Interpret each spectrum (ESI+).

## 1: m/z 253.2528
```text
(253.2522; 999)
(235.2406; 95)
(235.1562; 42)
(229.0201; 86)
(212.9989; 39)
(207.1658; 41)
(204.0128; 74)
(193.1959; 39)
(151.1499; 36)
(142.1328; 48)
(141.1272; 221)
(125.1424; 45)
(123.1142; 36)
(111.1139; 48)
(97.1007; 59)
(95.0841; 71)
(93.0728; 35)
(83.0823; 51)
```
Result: Ion formula probably C17H33O+. It comes off at 508 s.

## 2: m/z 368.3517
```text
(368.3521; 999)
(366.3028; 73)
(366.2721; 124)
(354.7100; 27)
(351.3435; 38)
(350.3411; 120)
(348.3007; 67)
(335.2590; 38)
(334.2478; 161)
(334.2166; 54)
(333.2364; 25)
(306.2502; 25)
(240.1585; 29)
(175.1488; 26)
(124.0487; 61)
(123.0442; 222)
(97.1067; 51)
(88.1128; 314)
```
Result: Ion formula C23H46NO2+; adduct and structure open. It comes off at 511 s.

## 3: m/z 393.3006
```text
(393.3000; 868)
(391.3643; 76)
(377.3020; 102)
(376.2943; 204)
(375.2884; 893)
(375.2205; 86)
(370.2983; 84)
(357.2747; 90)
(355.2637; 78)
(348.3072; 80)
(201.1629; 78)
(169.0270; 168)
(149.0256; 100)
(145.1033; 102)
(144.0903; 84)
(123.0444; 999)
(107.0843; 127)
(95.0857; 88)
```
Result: Ion formula probably C24H41O4+. Estimated probability 0.61. It comes off at 513 s.
Peaks:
95.0857 = C7H11+
123.0444 = C7H7O2+
201.1629 = C15H21+
375.2884 = C24H39O3+
393.3000 = C24H41O4+ (precursor)

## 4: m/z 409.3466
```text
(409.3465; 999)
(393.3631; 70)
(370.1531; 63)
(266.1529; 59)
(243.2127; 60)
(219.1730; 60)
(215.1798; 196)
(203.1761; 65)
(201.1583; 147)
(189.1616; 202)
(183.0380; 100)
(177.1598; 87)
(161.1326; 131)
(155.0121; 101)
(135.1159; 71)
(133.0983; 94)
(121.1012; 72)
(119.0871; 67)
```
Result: Ion formula C29H45O+; adduct and structure open. Another ion of the same compound would help confirm this. It comes off at 517 s.

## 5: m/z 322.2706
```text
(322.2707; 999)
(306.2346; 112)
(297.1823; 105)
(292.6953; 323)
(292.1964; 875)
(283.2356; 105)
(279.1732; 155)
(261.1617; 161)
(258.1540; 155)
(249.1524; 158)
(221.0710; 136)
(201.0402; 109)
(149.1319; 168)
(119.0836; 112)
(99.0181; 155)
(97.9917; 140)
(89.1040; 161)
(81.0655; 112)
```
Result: Ion formula probably C18H37NNaO2+. Another ion of the same compound would help confirm this. Much of the strong signal is not assigned to this ion. It comes off at 518 s.

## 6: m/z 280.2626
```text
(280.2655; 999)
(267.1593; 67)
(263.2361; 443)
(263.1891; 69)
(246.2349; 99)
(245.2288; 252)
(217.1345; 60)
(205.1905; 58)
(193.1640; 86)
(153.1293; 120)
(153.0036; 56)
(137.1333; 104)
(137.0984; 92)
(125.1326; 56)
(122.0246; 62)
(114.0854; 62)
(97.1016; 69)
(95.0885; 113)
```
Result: Neutral losses: NH3 to 263.2361. By mass alone: 125.1326 C9H17+, 97.1016 C7H13+. Formula: undetermined. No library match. It comes off at 519 s.

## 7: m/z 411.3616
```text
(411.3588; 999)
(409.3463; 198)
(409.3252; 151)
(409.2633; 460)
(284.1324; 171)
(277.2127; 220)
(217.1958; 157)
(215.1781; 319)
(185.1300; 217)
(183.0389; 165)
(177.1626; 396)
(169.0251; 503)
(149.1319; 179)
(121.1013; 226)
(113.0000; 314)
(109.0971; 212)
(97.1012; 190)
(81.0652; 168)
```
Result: By mass alone: 169.0251 C6H5N2O4+, 149.1319 C11H17+, 121.1013 C9H13+, 97.1012 C7H13+. Formula: undetermined. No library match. It comes off at 521 s.

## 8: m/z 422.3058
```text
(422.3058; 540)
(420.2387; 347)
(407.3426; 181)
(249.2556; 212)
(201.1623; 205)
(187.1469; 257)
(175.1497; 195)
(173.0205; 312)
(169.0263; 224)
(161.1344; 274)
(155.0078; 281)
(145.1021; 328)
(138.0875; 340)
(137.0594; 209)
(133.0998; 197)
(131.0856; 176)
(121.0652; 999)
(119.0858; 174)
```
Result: Ion formula probably C28H40NO2+. It comes off at 521 s.

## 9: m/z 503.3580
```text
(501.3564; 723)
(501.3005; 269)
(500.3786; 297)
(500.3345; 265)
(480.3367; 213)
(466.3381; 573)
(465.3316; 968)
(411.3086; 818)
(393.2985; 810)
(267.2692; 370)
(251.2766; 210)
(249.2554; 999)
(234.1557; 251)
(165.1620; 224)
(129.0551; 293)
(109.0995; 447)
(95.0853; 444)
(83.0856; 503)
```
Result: By mass alone: 129.0551 C6H9O3+, 95.0853 C7H11+, 83.0856 C6H11+. Formula: undetermined. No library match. It comes off at 522 s.

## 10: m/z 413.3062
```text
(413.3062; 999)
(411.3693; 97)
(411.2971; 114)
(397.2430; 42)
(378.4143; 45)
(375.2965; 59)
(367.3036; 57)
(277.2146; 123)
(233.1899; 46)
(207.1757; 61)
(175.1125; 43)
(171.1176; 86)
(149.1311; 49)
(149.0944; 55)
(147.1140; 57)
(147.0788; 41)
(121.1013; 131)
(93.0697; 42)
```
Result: By mass alone: 171.1176 C13H15+, 121.1013 C9H13+, 93.0697 C7H9+. Formula: undetermined. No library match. It comes off at 522 s.

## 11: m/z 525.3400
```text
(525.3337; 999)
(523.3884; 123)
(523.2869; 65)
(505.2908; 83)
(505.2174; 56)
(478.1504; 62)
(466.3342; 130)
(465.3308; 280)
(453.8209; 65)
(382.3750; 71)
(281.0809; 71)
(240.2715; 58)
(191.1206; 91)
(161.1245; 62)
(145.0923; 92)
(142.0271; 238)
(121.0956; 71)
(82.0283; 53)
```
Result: By mass alone: 82.0283 C4H4NO+. Formula: undetermined. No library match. It comes off at 523 s.

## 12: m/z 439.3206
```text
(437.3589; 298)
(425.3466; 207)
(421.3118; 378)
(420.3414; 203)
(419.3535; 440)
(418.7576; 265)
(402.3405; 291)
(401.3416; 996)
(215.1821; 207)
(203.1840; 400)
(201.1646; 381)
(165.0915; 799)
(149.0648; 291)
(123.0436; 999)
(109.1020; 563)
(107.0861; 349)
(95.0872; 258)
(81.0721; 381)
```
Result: Ion formula C29H43O3+; adduct and structure open. Much of the strong signal is not assigned to this ion. It comes off at 528 s.

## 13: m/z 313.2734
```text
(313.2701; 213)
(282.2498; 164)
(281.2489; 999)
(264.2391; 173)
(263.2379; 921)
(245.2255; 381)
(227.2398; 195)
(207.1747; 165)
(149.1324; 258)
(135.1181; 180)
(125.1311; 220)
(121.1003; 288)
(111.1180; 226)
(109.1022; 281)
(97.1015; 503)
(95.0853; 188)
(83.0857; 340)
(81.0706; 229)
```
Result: Ion formula C19H37O3+; adduct and structure open. Estimated probability 1.00. It comes off at 528 s.
Peaks:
81.0706 = C6H9+
83.0857 = C6H11+
95.0853 = C7H11+
97.1015 = C7H13+
109.1022 = C8H13+
121.1003 = C9H13+
149.1324 = C11H17+
245.2255 = C18H29+
263.2379 = C18H31O+

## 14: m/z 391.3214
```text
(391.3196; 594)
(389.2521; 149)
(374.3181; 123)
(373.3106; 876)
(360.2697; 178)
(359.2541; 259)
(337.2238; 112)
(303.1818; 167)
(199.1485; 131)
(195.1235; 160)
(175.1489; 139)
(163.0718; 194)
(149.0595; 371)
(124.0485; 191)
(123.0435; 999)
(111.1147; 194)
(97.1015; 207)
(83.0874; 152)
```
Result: Ion formula probably C25H43O3+. Estimated probability 0.77. It comes off at 529 s.
Peaks:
97.1015 = C7H13+
123.0435 = C7H7O2+
149.0595 = C9H9O2+
175.1489 = C13H19+
199.1485 = C15H19+
373.3106 = C25H41O2+
374.3181 = C25H42O2+•
391.3196 = C25H43O3+ (precursor)

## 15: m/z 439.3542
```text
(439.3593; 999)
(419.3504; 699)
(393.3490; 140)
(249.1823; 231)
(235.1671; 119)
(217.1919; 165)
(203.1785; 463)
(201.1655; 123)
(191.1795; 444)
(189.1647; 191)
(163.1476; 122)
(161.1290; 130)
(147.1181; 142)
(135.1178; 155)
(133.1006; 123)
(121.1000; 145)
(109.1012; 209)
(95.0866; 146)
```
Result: Neutral losses: CH2O2 to 393.3490. By mass alone: 163.1476 C12H19+, 161.1290 C7H17N2O2+, 109.1012 C8H13+. Formula: undetermined. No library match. It comes off at 534 s.

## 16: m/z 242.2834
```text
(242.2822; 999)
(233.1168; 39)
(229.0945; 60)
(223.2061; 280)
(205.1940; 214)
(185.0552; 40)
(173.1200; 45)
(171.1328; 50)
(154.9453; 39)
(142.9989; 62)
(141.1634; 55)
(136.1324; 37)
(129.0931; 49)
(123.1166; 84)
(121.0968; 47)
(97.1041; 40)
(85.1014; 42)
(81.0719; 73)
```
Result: By mass alone: 141.1634 C10H21+, 85.1014 C6H13+. Formula: undetermined. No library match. It comes off at 537 s.

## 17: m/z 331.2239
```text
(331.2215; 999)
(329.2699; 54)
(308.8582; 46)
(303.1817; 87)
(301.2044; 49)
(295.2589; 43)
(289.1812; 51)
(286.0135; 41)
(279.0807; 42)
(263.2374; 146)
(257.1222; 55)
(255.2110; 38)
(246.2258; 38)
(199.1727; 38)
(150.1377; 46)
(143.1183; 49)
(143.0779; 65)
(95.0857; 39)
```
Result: By mass alone: 143.1183 C7H15N2O+, 95.0857 C7H11+. Formula: undetermined. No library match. It comes off at 540 s.

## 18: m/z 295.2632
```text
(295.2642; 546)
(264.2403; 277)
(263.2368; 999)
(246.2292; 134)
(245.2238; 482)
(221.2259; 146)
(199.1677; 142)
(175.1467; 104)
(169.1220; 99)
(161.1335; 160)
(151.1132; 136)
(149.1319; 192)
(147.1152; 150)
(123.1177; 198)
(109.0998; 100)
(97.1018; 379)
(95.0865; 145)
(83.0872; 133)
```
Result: Ion formula C19H35O2+; adduct and structure open. This scan alone may not settle the call. Estimated probability 0.98. It comes off at 541 s.
Peaks:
95.0865 = C7H11+
97.1018 = C7H13+
123.1177 = C9H15+
149.1319 = C11H17+
161.1335 = C12H17+
169.1220 = C10H17O2+
221.2259 = C16H29+
263.2368 = C18H31O+
295.2642 = C19H35O2+ (precursor)

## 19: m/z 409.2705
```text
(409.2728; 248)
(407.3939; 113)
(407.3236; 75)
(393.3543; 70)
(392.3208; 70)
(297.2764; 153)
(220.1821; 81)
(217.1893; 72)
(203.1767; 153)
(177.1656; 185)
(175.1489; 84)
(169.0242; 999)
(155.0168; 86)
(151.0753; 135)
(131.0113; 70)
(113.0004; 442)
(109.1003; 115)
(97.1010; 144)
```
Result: By mass alone: 169.0242 C6H5N2O4+, 97.1010 C7H13+. Formula: undetermined. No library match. It comes off at 552 s.

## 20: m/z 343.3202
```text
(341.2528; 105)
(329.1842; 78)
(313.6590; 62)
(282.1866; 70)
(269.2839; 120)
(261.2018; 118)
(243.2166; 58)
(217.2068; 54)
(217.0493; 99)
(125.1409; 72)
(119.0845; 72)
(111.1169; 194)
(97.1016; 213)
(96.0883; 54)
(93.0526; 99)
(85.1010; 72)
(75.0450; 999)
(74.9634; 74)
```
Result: A weak lead: MG O-18:1, C21H42O3, [M+H]+. Estimated probability 0.58. It comes off at 553 s.
Peaks:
75.0450 = C3H7O2+
85.1010 = C6H13+
97.1016 = C7H13+
111.1169 = C8H15+
269.2839 = C18H37O+

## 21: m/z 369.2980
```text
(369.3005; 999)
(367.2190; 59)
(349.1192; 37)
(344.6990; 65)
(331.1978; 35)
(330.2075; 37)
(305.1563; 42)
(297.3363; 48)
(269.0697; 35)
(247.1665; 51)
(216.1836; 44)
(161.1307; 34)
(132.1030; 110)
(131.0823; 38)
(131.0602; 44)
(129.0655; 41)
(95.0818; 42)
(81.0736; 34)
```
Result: By mass alone: 131.0602 C8H7N2+, 129.0655 C5H9N2O2+. Formula: undetermined. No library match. It comes off at 557 s.

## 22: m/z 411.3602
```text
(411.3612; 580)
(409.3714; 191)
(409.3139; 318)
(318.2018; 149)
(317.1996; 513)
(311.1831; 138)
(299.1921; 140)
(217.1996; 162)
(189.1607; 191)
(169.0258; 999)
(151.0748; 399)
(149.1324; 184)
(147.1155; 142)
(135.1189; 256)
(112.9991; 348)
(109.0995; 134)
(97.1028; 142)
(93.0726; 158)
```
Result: Ion formula probably C29H47O+. This scan alone may not settle the call. Much of the strong signal is not assigned to this ion. It comes off at 558 s.

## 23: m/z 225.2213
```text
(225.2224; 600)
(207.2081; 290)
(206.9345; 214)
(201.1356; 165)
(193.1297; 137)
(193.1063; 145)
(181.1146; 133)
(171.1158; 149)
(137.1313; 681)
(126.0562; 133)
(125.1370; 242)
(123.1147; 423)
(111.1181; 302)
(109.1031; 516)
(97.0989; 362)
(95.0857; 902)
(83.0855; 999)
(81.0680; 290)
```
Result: Ion formula C15H29O+; adduct and structure open. It comes off at 561 s.

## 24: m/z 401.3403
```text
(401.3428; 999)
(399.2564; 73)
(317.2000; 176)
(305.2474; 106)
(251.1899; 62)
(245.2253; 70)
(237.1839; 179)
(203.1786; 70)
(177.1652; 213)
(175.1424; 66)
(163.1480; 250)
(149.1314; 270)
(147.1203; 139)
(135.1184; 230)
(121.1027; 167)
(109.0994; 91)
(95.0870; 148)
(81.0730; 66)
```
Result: Ion formula probably C27H45O2+. It comes off at 563 s.

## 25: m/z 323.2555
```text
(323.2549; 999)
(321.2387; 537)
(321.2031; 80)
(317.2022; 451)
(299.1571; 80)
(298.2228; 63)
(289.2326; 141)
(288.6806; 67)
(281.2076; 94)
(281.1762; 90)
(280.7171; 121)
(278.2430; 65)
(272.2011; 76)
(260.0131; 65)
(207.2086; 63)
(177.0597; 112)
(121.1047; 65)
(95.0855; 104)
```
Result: By mass alone: 95.0855 C7H11+. Formula: undetermined. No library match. It comes off at 564 s.

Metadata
Sample origin: Mus musculus
Mass spectrometer: Bruker impact HD (Q-TOF)
Sample: time: embryonic day 17.5; material: cecum
Project: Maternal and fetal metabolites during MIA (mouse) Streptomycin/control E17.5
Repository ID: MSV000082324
